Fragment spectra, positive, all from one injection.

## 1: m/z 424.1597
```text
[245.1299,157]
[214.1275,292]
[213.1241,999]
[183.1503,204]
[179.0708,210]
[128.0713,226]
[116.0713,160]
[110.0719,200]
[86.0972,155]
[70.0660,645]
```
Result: By mass alone: 128.0713 C6H10NO2+, 116.0713 C5H10NO2+, 110.0719 C5H8N3+, 86.0972 C5H12N+, 70.0660 C4H8N+. Possible markers: 110.0719 (histidine immonium), 86.0972 (leucine or isoleucine immonium), 70.0660 (proline immonium). tR 403 s.

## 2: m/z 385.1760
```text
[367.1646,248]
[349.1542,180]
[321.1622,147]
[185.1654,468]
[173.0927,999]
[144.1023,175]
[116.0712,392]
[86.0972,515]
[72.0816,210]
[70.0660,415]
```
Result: Precursor loses CH2O2 + H2O to 321.1622. Tentative formulas, best first: C21H25N2O5+, score 0.76. If right, neutral C21H24N2O5, [M+H]+. Under C21H25N2O5+: main product ions: 321.1622 C20H21N2O2+, 173.0927 C7H13N2O3+, 144.1023 C7H14NO2+, 116.0712 C5H10NO2+, 86.0972 C5H12N+, 72.0816 C4H10N+, 70.0660 C4H8N+. tR 404 s.

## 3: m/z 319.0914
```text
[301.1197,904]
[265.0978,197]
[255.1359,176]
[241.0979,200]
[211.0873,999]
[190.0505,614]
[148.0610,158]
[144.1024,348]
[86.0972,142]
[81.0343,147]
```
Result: Precursor loses C5H7NO3 to 190.0505. By mass alone: 148.0610 C5H10NO4+, 144.1024 C7H14NO2+, 86.0972 C5H12N+, 81.0343 C5H5O+. tR 405 s.

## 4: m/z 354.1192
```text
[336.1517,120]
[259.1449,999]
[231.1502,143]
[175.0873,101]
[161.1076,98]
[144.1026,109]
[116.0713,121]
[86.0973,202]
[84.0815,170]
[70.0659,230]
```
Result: By mass alone: 161.1076 C10H13N2+, 144.1026 C7H14NO2+, 116.0713 C5H10NO2+, 86.0973 C5H12N+, 84.0815 C5H10N+, 70.0659 C4H8N+. Possible markers: 86.0973 (leucine or isoleucine immonium), 84.0815 (lysine or pipecolate immonium), 70.0659 (proline immonium). tR 404 s.

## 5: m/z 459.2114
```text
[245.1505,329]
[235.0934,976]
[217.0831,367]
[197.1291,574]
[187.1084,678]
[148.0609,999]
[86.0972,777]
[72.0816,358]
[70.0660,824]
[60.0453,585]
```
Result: By mass alone: 86.0972 C5H12N+, 72.0816 C4H10N+, 70.0660 C4H8N+. Possible markers: 86.0972 (leucine or isoleucine immonium), 70.0660 (proline immonium). tR 404 s.

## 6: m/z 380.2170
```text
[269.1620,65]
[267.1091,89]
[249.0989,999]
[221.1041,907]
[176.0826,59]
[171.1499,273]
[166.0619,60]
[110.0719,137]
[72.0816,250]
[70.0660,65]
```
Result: By mass alone: 171.1499 C9H19N2O+, 110.0719 C5H8N3+, 72.0816 C4H10N+, 70.0660 C4H8N+. tR 405 s.

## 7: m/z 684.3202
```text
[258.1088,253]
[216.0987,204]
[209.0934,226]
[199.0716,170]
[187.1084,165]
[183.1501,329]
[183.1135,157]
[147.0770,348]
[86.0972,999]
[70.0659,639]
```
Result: By mass alone: 147.0770 C5H11N2O3+, 86.0972 C5H12N+, 70.0659 C4H8N+. Possible markers: 86.0972 (leucine or isoleucine immonium), 70.0659 (proline immonium). tR 404 s.

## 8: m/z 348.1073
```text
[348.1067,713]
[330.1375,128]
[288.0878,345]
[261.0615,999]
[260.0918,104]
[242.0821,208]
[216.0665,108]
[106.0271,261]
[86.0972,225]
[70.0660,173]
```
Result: Precursor loses C2H4O2 to 288.0878, C5H8O4 to 216.0665. By mass alone: 86.0972 C5H12N+, 70.0660 C4H8N+. Possible markers: 86.0972 (leucine or isoleucine immonium), 70.0660 (proline immonium). tR 404 s.

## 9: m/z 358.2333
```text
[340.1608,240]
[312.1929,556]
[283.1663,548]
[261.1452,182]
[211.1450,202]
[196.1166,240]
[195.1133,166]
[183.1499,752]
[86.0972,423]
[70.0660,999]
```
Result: Precursor loses C2H6O to 312.1929. By mass alone: 86.0972 C5H12N+, 70.0660 C4H8N+. Possible markers: 86.0972 (leucine or isoleucine immonium), 70.0660 (proline immonium). Tentative formulas, best first: C17H32N3O5+, score 0.46. tR 404 s.

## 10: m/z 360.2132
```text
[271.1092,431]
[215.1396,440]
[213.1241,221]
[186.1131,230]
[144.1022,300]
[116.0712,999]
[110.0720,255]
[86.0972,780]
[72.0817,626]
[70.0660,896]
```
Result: Tentative formulas, best first: C16H30N3O6+, score 0.77. If right, neutral C16H29N3O6, [M+H]+. Under C16H30N3O6+: peaks explained: 215.1396 C10H19N2O3+, 213.1241 C10H17N2O3+, 186.1131 C9H16NO3+, 144.1022 C7H14NO2+, 116.0712 C5H10NO2+, 110.0720 C5H8N3+, 86.0972 C5H12N+, 72.0817 C4H10N+, 70.0660 C4H8N+. tR 404 s.

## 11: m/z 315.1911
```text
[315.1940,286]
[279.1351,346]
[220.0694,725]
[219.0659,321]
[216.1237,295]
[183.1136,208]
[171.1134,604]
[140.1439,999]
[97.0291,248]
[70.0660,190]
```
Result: By mass alone: 171.1134 C8H15N2O2+, 140.1439 C9H18N+, 97.0291 C5H5O2+, 70.0660 C4H8N+. Possible markers: 70.0660 (proline immonium). tR 404 s.

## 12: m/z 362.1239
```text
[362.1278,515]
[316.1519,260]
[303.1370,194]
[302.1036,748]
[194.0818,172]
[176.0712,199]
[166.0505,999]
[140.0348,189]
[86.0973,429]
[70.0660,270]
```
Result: Precursor loses C2H4O2 to 302.1036. Tentative formulas, best first: C18H20NO7+, score 0.83; C16H22ClN3NaO3+, score 0.09. If right, neutral C18H19NO7, [M+H]+. Under C18H20NO7+: fragment formulas: 302.1036 C16H16NO5+, 194.0818 C10H12NO3+, 176.0712 C10H10NO2+, 166.0505 C8H8NO3+, 140.0348 C6H6NO3+, 86.0973 C5H12N+, 70.0660 C4H8N+. tR 405 s.

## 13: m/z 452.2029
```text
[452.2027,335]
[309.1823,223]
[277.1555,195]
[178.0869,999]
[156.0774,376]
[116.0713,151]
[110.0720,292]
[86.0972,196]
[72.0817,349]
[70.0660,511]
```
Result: By mass alone: 156.0774 C6H10N3O2+, 116.0713 C5H10NO2+, 110.0720 C5H8N3+, 86.0972 C5H12N+, 72.0817 C4H10N+, 70.0660 C4H8N+. Possible markers: 110.0720 (histidine immonium), 86.0972 (leucine or isoleucine immonium), 70.0660 (proline immonium). Tentative formulas, best first: C21H30N3O8+, score 0.22. tR 404 s.

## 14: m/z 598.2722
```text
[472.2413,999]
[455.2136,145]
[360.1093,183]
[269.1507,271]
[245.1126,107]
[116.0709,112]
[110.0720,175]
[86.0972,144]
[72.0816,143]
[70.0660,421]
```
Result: By mass alone: 116.0709 C5H10NO2+, 110.0720 C5H8N3+, 86.0972 C5H12N+, 72.0816 C4H10N+, 70.0660 C4H8N+. Possible markers: 110.0720 (histidine immonium), 70.0660 (proline immonium). tR 403 s.

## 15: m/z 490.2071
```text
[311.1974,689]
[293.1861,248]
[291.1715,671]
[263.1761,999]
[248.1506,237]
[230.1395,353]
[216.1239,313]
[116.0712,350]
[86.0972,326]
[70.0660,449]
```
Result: By mass alone: 116.0712 C5H10NO2+, 86.0972 C5H12N+, 70.0660 C4H8N+. Possible markers: 86.0972 (leucine or isoleucine immonium), 70.0660 (proline immonium). tR 404 s.

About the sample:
Source given for the study: cereal vinegar sediment (food)
Acquired on: Q Exactive HF-X
Method: positive mode, HSS T3, Q Exactive HF-X
Material: cereal vinegar sediment
Extract: 80% methanol
Dataset: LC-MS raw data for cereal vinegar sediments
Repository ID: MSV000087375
